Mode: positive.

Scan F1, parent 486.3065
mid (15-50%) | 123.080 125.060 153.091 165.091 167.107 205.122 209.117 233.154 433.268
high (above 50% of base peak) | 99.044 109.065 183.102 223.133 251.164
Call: Fragment formulas: 251.164 C15H23O3+, 233.154 C15H21O2+, 223.133 C13H19O3+, 205.122 C13H17O2+, 109.065 C7H9O+, 99.044 C5H7O2+. Ion formula probably C25H44NO8+. RT 7.2 min.

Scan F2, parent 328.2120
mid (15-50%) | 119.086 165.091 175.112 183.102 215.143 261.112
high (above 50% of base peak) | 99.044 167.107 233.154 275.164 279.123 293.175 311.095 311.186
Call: Composition C17H30NO5+; not identified further. A better scan would help confirm this. RT 7.2 min.

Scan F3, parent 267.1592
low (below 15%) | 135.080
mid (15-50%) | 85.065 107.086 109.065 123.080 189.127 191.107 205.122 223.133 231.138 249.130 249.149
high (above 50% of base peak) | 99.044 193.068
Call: Fragments: 231.138 C15H19O2+, 99.044 C5H7O2+. Composition C15H23O4+; not identified further. RT 7.5 min.

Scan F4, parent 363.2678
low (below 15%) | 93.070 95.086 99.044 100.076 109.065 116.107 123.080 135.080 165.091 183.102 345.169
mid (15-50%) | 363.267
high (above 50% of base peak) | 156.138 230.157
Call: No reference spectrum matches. No formula scored well. Fragments with one fitting formula: 156.138 C9H18NO+, 100.076 C5H10NO+, 99.044 C5H7O2+. RT 7.6 min.

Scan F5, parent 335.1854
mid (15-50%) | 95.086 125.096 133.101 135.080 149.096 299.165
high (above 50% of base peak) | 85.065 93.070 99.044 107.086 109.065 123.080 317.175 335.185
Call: Composition C19H27O5+; not identified further. A better scan would help confirm this. RT 7.6 min.

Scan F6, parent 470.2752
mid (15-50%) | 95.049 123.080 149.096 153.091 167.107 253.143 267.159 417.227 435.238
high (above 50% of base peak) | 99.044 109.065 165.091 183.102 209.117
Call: Fragment formulas: 209.117 C12H17O3+, 99.044 C5H7O2+. C24H40NO8+; most likely C24H36O8 as [M+NH4]+. No structure assigned. RT 7.6 min.

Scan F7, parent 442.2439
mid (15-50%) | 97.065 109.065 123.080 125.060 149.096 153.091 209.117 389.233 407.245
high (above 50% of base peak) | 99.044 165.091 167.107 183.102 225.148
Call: Peaks explained: 225.148 C13H21O3+, 109.065 C7H9O+, 99.044 C5H7O2+, 97.065 C6H9O+. Ion formula probably C22H36NO8+. RT 7.7 min.

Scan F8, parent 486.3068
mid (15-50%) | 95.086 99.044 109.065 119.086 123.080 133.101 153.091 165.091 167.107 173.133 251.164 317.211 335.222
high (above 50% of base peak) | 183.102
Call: Peaks explained: 335.222 C20H31O4+, 99.044 C5H7O2+. C25H44NO8+; most likely C25H40O8 as [M+NH4]+. No structure assigned. RT 7.7 min.

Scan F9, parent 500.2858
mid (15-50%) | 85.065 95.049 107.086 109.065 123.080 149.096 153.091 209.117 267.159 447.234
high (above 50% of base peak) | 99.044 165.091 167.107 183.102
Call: Ion formula probably C25H42NO9+. Another ion of the same compound would help confirm this. RT 7.7 min.

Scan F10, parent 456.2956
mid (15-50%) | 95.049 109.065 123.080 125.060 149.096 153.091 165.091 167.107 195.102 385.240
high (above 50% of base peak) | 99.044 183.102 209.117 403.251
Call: Peaks explained: 209.117 C12H17O3+, 195.102 C11H15O3+, 109.065 C7H9O+, 99.044 C5H7O2+. C24H42NO7+; most likely C24H38O7 as [M+NH4]+. No structure assigned. RT 7.8 min.

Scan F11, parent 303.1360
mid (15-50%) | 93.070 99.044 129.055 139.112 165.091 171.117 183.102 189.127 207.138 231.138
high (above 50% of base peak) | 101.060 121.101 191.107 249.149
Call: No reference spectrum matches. Tentative formulas, best first: C15H24ClO4+ (score 0.20, explains 100%). Fragments with one fitting formula: 101.060 C5H9O2+, 99.044 C5H7O2+, 93.070 C7H9+. RT 7.8 min.

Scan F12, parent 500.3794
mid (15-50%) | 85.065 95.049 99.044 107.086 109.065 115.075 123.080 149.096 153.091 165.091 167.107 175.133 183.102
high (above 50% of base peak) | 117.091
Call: Fragment formulas: 175.133 C9H19O3+, 117.091 C6H13O2+, 109.065 C7H9O+, 107.086 C8H11+, 99.044 C5H7O2+, 85.065 C5H9O+. Tentatively PPG (8), CC(O)COC(C)COC(C)COC(C)COC(C)COC(C)COC(C)COC(C)CO or a related isomer (C24H50O9, [M+NH4]+). RT 7.9 min.
Possible structures for C24H50O9 [M+NH4]+ (probability): PPG (8), CC(O)COC(C)COC(C)COC(C)COC(C)COC(C)COC(C)COC(C)CO: 0.21; CC(O)COC(C)COC(C)COC(C)COCC(C)OCC(C)OCC(C)OCC(C)O: 0.04; OCCCOCCCOCCCOCCCOCCCOCCCOCCCOCCCO: 0.03; other: 0.72

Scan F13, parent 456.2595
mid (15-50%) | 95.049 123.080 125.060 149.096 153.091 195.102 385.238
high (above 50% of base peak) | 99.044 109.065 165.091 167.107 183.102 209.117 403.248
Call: C23H38NO8+; most likely C23H34O8 as [M+NH4]+. No structure assigned. RT 7.9 min.

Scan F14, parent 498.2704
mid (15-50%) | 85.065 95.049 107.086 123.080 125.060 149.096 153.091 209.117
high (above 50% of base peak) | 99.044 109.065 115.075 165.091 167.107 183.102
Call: Assigned ions: 209.117 C12H17O3+, 115.075 C6H11O2+, 109.065 C7H9O+, 107.086 C8H11+, 99.044 C5H7O2+, 95.049 C6H7O+. Ion formula probably C25H40NO9+. RT 8.2 min.

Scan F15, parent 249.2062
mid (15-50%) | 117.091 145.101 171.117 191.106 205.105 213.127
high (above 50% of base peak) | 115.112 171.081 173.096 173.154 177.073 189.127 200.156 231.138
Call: Ion formula probably C13H29O4+. A better scan would help confirm this. Some main peaks are unassigned, so the spectrum may be mixed. RT 8.2 min.

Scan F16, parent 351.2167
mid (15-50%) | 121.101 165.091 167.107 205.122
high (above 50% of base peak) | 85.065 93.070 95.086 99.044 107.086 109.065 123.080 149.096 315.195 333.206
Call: Composition C20H31O5+; not identified further. A better scan would help confirm this. RT 8.3 min.

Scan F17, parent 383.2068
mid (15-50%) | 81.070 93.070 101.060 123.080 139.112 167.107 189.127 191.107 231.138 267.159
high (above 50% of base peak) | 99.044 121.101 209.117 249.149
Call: Peaks explained: 249.149 C15H21O3+, 209.117 C12H17O3+, 99.044 C5H7O2+. C20H31O7+; most likely C20H30O7 as [M+H]+. No structure assigned. RT 8.4 min.

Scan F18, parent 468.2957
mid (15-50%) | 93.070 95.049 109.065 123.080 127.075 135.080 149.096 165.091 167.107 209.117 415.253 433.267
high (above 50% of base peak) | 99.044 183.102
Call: Fragment formulas: 209.117 C12H17O3+, 109.065 C7H9O+, 99.044 C5H7O2+, 95.049 C6H7O+. C25H42NO7+; most likely C25H38O7 as [M+NH4]+. No structure assigned. RT 8.4 min.

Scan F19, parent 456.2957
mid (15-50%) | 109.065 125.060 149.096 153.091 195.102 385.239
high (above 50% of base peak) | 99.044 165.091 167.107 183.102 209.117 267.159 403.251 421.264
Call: Fragments: 267.159 C15H23O4+, 209.117 C12H17O3+, 109.065 C7H9O+, 99.044 C5H7O2+. C24H42NO7+; most likely C24H38O7 as [M+NH4]+. No structure assigned. RT 8.4 min.

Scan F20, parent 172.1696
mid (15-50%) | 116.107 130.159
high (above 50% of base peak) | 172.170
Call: Assigned ions: 130.159 C8H20N+, 116.107 C6H14NO+. C10H22NO+; most likely C10H21NO as [M+H]+. No structure assigned. RT 8.5 min.
Possible structures for C10H21NO [M+H]+ (probability): N,N-Dibutylacetamide, CCCCN(CCCC)C(C)=O: 0.39; other: 0.61

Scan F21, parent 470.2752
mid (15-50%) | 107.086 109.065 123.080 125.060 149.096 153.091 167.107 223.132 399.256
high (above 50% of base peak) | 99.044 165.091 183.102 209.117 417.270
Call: Fragment formulas: 223.132 C13H19O3+, 209.117 C12H17O3+, 109.065 C7H9O+, 107.086 C8H11+, 99.044 C5H7O2+. C24H40NO8+; most likely C24H36O8 as [M+NH4]+. No structure assigned. RT 8.5 min.

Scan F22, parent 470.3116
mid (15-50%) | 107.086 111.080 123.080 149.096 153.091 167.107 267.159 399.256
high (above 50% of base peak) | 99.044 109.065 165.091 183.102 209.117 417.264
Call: Peaks explained: 417.264 C25H37O5+, 267.159 C15H23O4+, 209.117 C12H17O3+, 109.065 C7H9O+, 107.086 C8H11+, 99.044 C5H7O2+. C25H44NO7+; most likely C25H40O7 as [M+NH4]+. No structure assigned. RT 8.6 min.

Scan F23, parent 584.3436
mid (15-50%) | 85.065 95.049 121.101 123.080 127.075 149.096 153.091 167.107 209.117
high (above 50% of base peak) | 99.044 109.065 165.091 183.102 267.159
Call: Ion formula probably C30H50NO10+. Another ion of the same compound would help confirm this. RT 8.6 min.

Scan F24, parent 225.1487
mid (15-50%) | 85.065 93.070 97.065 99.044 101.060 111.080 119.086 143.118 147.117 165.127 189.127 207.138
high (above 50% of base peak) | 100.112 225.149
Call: Fragment formulas: 207.138 C13H19O2+, 147.117 C11H15+. C13H21O3+; most likely C13H20O3 as [M+H]+. No structure assigned. RT 8.6 min.

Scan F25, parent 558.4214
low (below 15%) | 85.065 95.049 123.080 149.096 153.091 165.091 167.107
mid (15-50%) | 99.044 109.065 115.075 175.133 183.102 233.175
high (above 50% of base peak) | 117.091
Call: Fragment formulas: 175.133 C9H19O3+, 117.091 C6H13O2+, 99.044 C5H7O2+. Likely PPG (9), CC(O)COC(C)COC(C)COC(C)COC(C)COC(C)COC(C)COC(C)COC(C)CO (C27H56O10, [M+NH4]+). RT 8.6 min.
Possible structures for C27H56O10 [M+NH4]+ (probability): PPG (9), CC(O)COC(C)COC(C)COC(C)COC(C)COC(C)COC(C)COC(C)COC(C)CO: 0.78; other: 0.22

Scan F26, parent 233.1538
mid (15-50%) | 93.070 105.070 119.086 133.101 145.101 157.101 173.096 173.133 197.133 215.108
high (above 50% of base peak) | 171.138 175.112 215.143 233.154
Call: Assigned ions: 215.143 C15H19O+, 175.112 C12H15O+, 173.133 C13H17+, 173.096 C12H13O+. Composition C15H21O2+; not identified further. RT 8.7 min.

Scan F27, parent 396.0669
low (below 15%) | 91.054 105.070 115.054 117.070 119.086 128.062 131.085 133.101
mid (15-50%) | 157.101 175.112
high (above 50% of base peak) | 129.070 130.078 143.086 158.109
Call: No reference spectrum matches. Tentative formulas, best first: C11H20NNaO11P+ (score 0.16, explains 100%); C18H19ClNO5S+ (score 0.10, explains 100%). Fragments with one fitting formula: 157.101 C12H13+, 143.086 C11H11+, 129.070 C10H9+. RT 8.7 min.

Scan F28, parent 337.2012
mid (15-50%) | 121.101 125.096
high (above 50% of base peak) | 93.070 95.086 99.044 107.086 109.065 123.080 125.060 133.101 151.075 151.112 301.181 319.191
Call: Composition C19H29O5+; not identified further. A better scan would help confirm this. RT 8.8 min.

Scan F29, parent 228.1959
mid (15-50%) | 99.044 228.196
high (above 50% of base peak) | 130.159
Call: C13H26NO2+; most likely C13H25NO2 as [M+H]+. No structure assigned. RT 8.9 min.
Possible structures for C13H25NO2 [M+H]+ (probability): N-octyl-4-oxopentanamide, CCCCCCCCNC(=O)CCC(C)=O: 0.35; other: 0.65

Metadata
Source given for the study: environmental samples
MS platform: Q Exactive
Preparation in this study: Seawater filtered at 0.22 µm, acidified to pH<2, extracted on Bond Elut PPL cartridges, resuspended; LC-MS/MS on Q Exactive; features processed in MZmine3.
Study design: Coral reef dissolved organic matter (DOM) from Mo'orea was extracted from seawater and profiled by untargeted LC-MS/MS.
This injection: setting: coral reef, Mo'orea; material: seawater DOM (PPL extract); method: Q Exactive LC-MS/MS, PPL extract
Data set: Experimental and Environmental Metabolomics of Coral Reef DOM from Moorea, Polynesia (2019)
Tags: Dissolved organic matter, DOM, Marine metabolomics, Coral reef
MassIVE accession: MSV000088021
